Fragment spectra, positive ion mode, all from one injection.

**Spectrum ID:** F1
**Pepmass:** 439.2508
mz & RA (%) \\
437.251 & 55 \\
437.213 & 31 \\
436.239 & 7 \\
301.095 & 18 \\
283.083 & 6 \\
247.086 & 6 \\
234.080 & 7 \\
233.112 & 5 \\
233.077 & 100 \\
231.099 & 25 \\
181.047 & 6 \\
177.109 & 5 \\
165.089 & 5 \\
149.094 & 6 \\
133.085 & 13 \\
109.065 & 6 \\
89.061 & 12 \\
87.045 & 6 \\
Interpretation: By mass alone: 89.061 C4H9O2+, 87.045 C4H7O2+. It comes off at 3.8 min.

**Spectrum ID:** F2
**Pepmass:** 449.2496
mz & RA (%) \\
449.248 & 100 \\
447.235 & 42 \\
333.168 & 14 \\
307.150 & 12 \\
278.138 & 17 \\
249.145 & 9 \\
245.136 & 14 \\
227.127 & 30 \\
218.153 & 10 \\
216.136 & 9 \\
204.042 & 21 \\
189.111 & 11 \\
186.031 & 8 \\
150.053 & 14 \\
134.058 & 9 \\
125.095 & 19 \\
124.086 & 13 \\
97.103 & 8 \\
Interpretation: Ranked ion formulas (unconfirmed): C25H37O7+, score 0.08. It comes off at 4.9 min.

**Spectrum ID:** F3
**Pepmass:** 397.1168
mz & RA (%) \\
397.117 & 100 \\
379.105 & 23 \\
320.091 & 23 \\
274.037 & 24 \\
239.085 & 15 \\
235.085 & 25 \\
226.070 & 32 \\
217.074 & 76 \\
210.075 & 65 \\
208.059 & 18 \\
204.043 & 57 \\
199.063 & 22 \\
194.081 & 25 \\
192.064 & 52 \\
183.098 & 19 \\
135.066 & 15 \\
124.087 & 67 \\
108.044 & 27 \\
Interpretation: Neutral losses: H2O to 379.105. Ranked ion formulas (unconfirmed): C17H22N2O7P+, score 0.37; C24H17N2O4+, score 0.10; C18H22ClN2O6+, score 0.10. It comes off at 1.0 min.

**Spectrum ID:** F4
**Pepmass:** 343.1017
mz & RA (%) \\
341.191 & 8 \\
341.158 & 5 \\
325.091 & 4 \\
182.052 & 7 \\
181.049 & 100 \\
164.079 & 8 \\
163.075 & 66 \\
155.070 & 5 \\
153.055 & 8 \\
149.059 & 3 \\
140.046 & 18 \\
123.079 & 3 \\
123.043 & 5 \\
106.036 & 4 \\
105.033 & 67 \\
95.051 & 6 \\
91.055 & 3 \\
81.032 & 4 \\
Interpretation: [M+H-H2O]+ of C15H20O10; a weak lead is COc1cc(C(=O)OCC2OC(O)C(O)C(O)C2O)cc(OC)c1O or something close to it. It comes off at 2.9 min.
Annotated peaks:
- 325.091: C15H17O8+
- 181.049: C9H9O4+
- 163.075: C10H11O2+
- 155.070: C8H11O3+
- 153.055: C8H9O3+
- 123.043: C7H7O2+
- 105.033: C7H5O+
Structure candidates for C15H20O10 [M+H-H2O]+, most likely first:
- COc1cc(C(=O)OCC2OC(O)C(O)C(O)C2O)cc(OC)c1O 0.30
- Benzoic acid + 1O, 2MeO, O-Hex, COc1cc(C(=O)OC2OC(CO)C(O)C(O)C2O)cc(OC)c1O 0.08
- COc1cc(C(=O)OC2C(O)OC(CO)C(O)C2O)cc(OC)c1O 0.05
- COc1cc(C(=O)OC2C(O)C(O)OC(CO)C2O)cc(OC)c1O (in silico) 0.04
- other 0.53

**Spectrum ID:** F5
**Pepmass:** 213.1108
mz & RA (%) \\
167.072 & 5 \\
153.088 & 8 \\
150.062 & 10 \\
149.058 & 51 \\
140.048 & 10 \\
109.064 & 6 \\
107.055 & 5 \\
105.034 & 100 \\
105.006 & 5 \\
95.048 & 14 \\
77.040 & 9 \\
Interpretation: Ranked ion formulas (unconfirmed): C11H17O4+, score 0.28. It comes off at 1.9 min.

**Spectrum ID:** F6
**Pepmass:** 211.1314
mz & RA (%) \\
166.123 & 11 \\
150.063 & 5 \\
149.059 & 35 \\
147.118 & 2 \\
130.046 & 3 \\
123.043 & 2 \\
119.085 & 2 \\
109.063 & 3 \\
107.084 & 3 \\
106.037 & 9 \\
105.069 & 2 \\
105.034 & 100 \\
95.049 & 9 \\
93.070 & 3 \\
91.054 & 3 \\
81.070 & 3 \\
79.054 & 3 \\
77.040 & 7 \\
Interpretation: Best ion formula, uncertain: C12H19O3+. A better scan would help confirm this. It comes off at 4.3 min.
Annotated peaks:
- 149.059: C9H9O2+
- 105.034: C7H5O+
- 95.049: C6H7O+

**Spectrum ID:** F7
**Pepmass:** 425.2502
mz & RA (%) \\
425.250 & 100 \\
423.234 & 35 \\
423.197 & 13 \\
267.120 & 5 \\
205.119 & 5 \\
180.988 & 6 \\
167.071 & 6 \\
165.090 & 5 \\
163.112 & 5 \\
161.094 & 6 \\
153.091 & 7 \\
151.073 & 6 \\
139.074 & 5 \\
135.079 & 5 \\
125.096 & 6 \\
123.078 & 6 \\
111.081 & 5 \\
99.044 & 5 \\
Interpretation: Not annotated. It comes off at 4.3 min.

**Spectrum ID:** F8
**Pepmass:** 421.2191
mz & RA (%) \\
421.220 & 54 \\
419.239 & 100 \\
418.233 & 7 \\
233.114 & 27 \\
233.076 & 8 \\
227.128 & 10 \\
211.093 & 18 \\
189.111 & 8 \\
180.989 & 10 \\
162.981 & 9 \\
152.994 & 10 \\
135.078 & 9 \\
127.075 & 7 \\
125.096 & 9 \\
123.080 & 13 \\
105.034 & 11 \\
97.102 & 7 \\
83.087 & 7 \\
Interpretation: By mass alone: 97.102 C7H13+. It comes off at 5.2 min.

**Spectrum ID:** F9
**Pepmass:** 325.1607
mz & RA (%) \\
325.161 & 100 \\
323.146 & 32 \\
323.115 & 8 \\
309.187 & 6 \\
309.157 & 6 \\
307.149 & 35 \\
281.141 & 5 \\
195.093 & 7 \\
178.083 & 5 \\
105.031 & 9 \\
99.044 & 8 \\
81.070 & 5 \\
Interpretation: Neutral losses: H2O to 307.149. Ranked ion formulas (unconfirmed): C12H25N2O8+, score 0.61. Top candidate: [M+H]+ of C12H24N2O8. If C12H25N2O8+: fragments: 307.149 C12H23N2O7+, 105.031 C7H5O+, 99.044 C5H7O2+, 81.070 C6H9+. It comes off at 2.7 min.

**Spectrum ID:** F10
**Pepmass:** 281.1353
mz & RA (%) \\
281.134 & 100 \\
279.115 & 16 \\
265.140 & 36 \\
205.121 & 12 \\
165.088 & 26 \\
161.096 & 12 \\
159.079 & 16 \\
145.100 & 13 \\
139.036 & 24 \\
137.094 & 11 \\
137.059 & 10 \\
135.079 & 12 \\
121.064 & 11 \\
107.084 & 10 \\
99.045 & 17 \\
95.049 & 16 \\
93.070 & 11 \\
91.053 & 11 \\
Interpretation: By mass alone: 93.070 C7H9+. Ranked ion formulas (unconfirmed): C13H22NaO5+, score 0.29. It comes off at 3.2 min.

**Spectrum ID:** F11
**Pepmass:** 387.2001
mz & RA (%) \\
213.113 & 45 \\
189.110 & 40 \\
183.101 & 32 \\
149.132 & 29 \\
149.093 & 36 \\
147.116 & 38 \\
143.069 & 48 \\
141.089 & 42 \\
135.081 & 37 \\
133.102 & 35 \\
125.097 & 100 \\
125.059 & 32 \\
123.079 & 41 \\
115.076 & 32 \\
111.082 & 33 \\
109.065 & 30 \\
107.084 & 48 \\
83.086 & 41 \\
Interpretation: Ranked ion formulas (unconfirmed): C19H31O8+, score 0.79; C14H31N2O10+, score 0.12. Top candidate: [M+H]+ of C19H30O8. If C19H31O8+: assigned ions: 213.113 C11H17O4+, 189.110 C9H17O4+, 183.101 C10H15O3+, 149.132 C11H17+, 147.116 C11H15+, 143.069 C7H11O3+, 141.089 C8H13O2+, 135.081 C9H11O+, 133.102 C10H13+, 125.097 C8H13O+, 125.059 C7H9O2+, 123.079 C8H11O+, 115.076 C6H11O2+, 109.065 C7H9O+, 107.084 C8H11+, 83.086 C6H11+. It comes off at 4.4 min.

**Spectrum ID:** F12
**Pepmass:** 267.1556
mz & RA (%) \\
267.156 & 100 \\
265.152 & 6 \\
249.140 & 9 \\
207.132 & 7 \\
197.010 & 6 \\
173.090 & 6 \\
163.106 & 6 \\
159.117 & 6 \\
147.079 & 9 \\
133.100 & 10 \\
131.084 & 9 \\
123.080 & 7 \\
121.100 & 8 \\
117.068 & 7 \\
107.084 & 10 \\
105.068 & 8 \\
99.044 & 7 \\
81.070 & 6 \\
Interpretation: Best ion formula, uncertain: C13H24NaO4+. A better scan would help confirm this. It comes off at 4.8 min.
Annotated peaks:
- 207.132: C11H20NaO2+
- 159.117: C12H15+
- 147.079: C10H11O+
- 133.100: C10H13+
- 123.080: C8H11O+
- 99.044: C5H7O2+
- 81.070: C6H9+

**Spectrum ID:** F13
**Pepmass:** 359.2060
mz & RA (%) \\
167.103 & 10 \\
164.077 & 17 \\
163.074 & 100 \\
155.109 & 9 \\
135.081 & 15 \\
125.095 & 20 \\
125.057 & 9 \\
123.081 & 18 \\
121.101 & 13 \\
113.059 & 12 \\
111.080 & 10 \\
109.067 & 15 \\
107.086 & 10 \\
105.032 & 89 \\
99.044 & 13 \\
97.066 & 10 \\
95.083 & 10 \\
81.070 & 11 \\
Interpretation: By mass alone: 121.101 C9H13+, 107.086 C8H11+. It comes off at 4.2 min.

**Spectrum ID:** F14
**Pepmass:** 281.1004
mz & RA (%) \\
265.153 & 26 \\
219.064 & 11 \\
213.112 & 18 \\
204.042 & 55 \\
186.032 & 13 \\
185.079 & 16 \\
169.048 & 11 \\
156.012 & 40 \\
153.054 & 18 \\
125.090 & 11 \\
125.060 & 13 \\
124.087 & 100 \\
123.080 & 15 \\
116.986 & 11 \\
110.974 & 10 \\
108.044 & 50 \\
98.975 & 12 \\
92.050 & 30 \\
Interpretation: Unassigned. It comes off at 2.5 min.

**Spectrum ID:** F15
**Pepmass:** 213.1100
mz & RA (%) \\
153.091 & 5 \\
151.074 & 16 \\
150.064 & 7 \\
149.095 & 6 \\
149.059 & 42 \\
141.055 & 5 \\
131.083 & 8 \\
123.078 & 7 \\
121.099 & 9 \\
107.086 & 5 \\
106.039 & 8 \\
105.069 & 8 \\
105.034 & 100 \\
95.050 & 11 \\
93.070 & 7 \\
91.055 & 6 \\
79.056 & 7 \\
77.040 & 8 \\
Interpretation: C11H17O4+; most likely C11H16O4 as [M+H]+. No structure assigned. It comes off at 1.4 min.
Annotated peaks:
- 153.091: C9H13O2+
- 151.074: C9H11O2+
- 149.095: C10H13O+
- 149.059: C9H9O2+
- 141.055: C7H9O3+
- 123.078: C8H11O+
- 121.099: C9H13+
- 107.086: C8H11+
- 105.069: C8H9+
- 105.034: C7H5O+
- 95.050: C6H7O+
- 93.070: C7H9+
- 91.055: C7H7+
- 77.040: C6H5+

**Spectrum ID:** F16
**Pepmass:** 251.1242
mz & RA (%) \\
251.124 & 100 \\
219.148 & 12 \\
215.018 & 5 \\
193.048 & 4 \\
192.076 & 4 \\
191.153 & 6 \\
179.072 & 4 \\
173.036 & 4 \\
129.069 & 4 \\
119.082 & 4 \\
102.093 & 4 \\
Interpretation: Best ion formula, uncertain: C12H20NaO4+. A better scan would help confirm this. It comes off at 2.5 min.

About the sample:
Organism: Homo sapiens
MS platform: maXis
Preparation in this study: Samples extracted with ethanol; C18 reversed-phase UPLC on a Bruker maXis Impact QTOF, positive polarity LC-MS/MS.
Material: oral cavity swab
Clinical group: healthy late preterm infant
Method: C18 RP-UPLC maXis Impact positive mode
MassIVE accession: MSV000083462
